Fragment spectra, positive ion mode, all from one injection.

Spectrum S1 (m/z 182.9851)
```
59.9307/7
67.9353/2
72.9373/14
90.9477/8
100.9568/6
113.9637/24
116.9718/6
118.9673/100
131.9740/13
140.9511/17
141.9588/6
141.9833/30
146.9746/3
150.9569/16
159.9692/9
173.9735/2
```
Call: Likely inorganic or metal-containing ion. tR 7.0 min.

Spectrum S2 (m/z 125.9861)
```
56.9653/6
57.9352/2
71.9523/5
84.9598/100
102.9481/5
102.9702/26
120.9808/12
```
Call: Likely inorganic or metal-containing ion. tR 6.9 min.

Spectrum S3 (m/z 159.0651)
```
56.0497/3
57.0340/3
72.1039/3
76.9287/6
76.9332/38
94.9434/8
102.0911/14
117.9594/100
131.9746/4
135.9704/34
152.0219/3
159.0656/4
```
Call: Likely inorganic or metal-containing ion. tR 6.8 min.

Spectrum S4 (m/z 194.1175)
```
58.0656/19 (C3H8N+ (loss of C8H8O2))
70.9420/5
71.9521/17
107.0491/3 (C7H7O+ (loss of C4H9NO))
111.9683/24
112.9668/4
112.9784/3
129.9789/12
130.9669/5
130.9771/3
130.9887/7
135.0440/63 (C8H7O2+ (loss of C3H9N))
136.0473/2
148.9769/8
194.1175/100 (C11H16NO2+ precursor)
```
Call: Tentatively (4-carboxyphenyl)methyl-trimethylazanium, C[N+](C)(C)Cc1ccc(C(=O)O)cc1 (C11H16NO2, [M]+). tR 6.8 min.
Chance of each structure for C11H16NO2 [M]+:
- (4-carboxyphenyl)methyl-trimethylazanium, C[N+](C)(C)Cc1ccc(C(=O)O)cc1: 53%
- other: 47%

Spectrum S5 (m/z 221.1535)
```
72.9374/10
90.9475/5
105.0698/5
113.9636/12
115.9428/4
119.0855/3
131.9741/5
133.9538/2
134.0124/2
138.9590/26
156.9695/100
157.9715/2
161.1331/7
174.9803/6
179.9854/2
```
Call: The ion is C14H21O2+. A better scan would help confirm this. Much of the strong signal is not assigned to this ion. tR 7.1 min.

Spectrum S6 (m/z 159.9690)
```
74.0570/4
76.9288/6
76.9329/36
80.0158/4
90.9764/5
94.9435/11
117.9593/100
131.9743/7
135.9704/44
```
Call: Likely inorganic or metal-containing ion. tR 7.2 min.

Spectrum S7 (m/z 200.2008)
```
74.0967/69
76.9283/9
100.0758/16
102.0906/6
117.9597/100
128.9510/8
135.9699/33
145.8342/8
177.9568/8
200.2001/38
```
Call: Likely formula C12H25NO ([M+H]+, ion C12H26NO+). tR 7.1 min.

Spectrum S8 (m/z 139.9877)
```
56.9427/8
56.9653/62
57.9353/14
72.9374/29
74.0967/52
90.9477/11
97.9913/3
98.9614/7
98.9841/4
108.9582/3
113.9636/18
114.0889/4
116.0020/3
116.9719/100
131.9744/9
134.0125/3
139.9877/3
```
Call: Likely inorganic or metal-containing ion. tR 6.9 min.

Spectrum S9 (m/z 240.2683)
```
55.0547/9 (C4H7+ (loss of C12H27N))
57.0704/7 (C4H9+ (loss of C12H25N))
63.0516/5
69.0702/13 (C5H9+ (loss of C11H25N))
83.0853/21 (C6H11+ (loss of C10H23N))
141.9543/5
200.2007/22
240.2683/100 (C16H34N+ precursor)
```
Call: The ion is C16H34N+. tR 7.1 min.

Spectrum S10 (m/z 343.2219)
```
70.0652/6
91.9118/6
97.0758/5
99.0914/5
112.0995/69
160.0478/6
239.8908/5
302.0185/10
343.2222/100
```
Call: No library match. Candidate ion formulas, none certain: C17H31N2O5+, score 0.42. Fragments with one fitting formula: 99.0914 C5H11N2+, 97.0758 C5H9N2+, 70.0652 C4H8N+. tR 7.1 min.

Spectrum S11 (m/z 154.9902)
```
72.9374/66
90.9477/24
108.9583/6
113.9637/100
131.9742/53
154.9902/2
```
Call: Likely inorganic or metal-containing ion. tR 7.0 min.

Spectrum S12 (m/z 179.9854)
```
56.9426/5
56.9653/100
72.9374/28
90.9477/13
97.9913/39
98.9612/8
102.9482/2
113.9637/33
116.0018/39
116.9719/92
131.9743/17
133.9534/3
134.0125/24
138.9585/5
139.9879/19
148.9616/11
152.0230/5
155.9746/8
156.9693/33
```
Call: Likely inorganic or metal-containing ion. tR 6.8 min.

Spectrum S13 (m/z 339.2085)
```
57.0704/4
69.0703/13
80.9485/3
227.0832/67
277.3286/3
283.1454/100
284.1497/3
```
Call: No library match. Candidate ion formulas, none certain: C20H32ClO2+, score 0.11. Losses from the precursor: C4H8 to 283.1454. Fragments with one fitting formula: 69.0703 C5H9+. tR 6.8 min.

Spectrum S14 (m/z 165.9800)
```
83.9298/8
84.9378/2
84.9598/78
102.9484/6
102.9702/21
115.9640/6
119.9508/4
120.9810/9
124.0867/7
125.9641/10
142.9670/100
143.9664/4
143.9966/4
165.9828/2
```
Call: Likely inorganic or metal-containing ion. tR 6.9 min.

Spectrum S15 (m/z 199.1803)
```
55.0546/6 (C4H7+ (loss of C7H16N2O))
74.0967/100 (C4H12N+ (loss of C7H11NO))
76.9281/9
76.9329/6
91.0540/12 (C7H7+ (loss of C4H16N2O))
91.9138/6
100.0757/35 (C5H10NO+ (loss of C6H13N))
115.9642/11
117.9596/55
131.8234/6
135.9699/26
172.9076/6
195.9195/5
199.1802/26 (C11H23N2O+ precursor)
```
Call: Likely formula C11H22N2O ([M+H]+, ion C11H23N2O+). tR 7.0 min.
Chance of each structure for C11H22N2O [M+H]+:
- 3-cyclohexyl-1,1-diethylurea, CCN(CC)C(=O)NC1CCCCC1: 49%
- other: 51%

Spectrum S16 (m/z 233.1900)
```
52.9488/3
57.0703/3 (C4H9+ (loss of C12H16O))
82.9891/3
121.1014/12 (C9H13+ (loss of C7H12O))
168.9458/7
217.1579/4 (C15H21O+ (loss of CH4))
233.1903/100 (C16H25O+ precursor)
```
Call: Best ion formula, uncertain: C16H25O+. tR 6.9 min.
Chance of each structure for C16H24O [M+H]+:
- CC(C=O)=CCCCC1(C)C2CC3C(C2)C31C (in silico): 4%
- CC(C)=CC(C)C12C=C(C)C(=O)C(C)(CC1)C2: 4%
- 9-ethoxy-9-ethyltetracyclo[6.2.1.13,6.02,7]dodec-4-ene, CCOC1(CC)CC2CC1C1C3C=CC(C3)C21: 4%
- 9-ethoxy-10-ethyltetracyclo[6.2.1.13,6.02,7]dodec-4-ene, CCOC1C(CC)C2CC1C1C3C=CC(C3)C21: 4%
- other: 84%

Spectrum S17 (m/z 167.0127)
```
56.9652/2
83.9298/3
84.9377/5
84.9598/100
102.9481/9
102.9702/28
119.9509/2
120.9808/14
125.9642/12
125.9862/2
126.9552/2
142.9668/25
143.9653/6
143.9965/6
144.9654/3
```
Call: Likely inorganic or metal-containing ion. tR 6.8 min.

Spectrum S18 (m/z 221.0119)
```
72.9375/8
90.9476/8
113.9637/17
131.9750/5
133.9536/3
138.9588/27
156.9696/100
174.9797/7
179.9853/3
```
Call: Likely inorganic or metal-containing ion. tR 6.9 min.

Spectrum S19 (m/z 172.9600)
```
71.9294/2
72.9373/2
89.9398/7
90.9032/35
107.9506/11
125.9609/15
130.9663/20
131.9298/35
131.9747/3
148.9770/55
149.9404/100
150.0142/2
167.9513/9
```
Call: Likely inorganic or metal-containing ion. tR 6.8 min.

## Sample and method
Source: Homo sapiens
Instrument: Q Exactive
Run details: clinical group: sleep deprivation; material: blood plasma; extract: methanol-water (4:1); time: Visit1; method: C18 positive mode Q Exactive; sampling clock time: 11:15
Title: ONR Primary - Human-Plasma
